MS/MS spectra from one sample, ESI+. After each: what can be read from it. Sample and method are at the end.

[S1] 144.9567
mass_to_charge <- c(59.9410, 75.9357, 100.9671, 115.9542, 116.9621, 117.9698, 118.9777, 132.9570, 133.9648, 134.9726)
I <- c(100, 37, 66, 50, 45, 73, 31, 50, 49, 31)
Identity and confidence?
Reads as inorganic or metal-containing ion.

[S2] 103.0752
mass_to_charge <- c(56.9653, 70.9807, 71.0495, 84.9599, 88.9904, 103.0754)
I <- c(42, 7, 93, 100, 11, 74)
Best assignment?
Likely formula C5H10O2 ([M+H]+, ion C5H11O2+).

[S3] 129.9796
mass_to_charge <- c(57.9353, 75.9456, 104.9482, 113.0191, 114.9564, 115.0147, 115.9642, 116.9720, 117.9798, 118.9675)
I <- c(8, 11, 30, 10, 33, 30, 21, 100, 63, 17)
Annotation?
Reads as inorganic or metal-containing ion.

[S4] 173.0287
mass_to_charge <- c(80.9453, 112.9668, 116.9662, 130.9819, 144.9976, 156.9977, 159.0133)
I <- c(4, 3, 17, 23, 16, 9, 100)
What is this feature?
Likely magnesium adduct ion: MgC4H6N4ONa+.

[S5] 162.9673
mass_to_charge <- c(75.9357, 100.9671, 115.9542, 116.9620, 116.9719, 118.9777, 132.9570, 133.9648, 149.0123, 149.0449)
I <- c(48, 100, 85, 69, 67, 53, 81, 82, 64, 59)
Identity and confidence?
Reads as inorganic or metal-containing ion.

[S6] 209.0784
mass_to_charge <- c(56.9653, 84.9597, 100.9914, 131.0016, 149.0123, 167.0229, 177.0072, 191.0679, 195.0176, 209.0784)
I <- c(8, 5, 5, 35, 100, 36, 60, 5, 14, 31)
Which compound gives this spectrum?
Ion formula probably C9H14NaO4+. This spectrum alone may not be enough to confirm it. Much of the strong signal is not assigned to this ion.

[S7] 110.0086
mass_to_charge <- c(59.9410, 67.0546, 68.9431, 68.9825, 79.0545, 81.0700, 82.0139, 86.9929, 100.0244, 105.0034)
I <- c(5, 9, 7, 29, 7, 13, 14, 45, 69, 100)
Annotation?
Likely magnesium adduct ion: MgC3H4NO2+.

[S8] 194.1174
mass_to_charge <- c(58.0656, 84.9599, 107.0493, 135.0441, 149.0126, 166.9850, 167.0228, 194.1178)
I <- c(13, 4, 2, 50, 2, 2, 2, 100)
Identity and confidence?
[M]+ of C11H16NO2; best candidate, uncertain: (4-carboxyphenyl)methyl-trimethylazanium, C[N+](C)(C)Cc1ccc(C(=O)O)cc1.
Structure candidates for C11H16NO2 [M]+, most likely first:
  0.56 (4-carboxyphenyl)methyl-trimethylazanium, C[N+](C)(C)Cc1ccc(C(=O)O)cc1
  0.06 (3-carboxyphenyl)methyl-trimethylazanium, C[N+](C)(C)Cc1cccc(C(=O)O)c1
  0.38 none of these
Fragment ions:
  194.1178: C11H16NO2+ precursor
  135.0441: C8H7O2+ (loss of C3H9N)
  58.0656: C3H8N+ (loss of C8H8O2)

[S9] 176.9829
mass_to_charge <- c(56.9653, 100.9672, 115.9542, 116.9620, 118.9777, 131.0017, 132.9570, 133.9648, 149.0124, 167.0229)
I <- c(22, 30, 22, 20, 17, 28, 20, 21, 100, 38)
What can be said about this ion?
Reads as inorganic or metal-containing ion.

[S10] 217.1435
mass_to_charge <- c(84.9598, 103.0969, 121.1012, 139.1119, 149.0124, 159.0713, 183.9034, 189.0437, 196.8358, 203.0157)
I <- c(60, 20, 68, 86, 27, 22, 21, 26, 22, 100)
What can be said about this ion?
Ion formula probably C11H21O4+.

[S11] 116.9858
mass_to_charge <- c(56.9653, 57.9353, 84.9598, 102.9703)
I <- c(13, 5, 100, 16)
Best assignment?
Reads as inorganic or metal-containing ion.

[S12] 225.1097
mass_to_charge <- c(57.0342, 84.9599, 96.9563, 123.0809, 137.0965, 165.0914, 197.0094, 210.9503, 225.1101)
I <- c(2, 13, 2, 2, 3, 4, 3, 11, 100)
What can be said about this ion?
No formula scored well. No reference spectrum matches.

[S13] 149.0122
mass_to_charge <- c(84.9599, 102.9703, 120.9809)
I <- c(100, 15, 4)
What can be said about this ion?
Likely calcium adduct ion: CaC3H9O4+.

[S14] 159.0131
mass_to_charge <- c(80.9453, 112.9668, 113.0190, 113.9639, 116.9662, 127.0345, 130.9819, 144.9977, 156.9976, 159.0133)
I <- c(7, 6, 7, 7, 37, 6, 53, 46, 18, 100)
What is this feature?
Reads as inorganic or metal-containing ion.

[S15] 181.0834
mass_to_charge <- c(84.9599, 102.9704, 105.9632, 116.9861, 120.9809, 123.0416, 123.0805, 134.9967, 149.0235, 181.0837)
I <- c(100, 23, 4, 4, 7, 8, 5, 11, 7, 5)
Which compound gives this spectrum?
Ion formula probably C8H14NaO3+. This spectrum alone may not be enough to confirm it. Much of the strong signal is not assigned to this ion.

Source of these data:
MS platform: Q Exactive
Preparation in this study: Chemical standards in a well plate, analysed on a Q Exactive in positive mode.
Sample metadata: method: Q Exactive, positive mode; run type: standard
Title: MSMS-Chooser - GNPS00001
Keywords: GNPS, Chemical standards
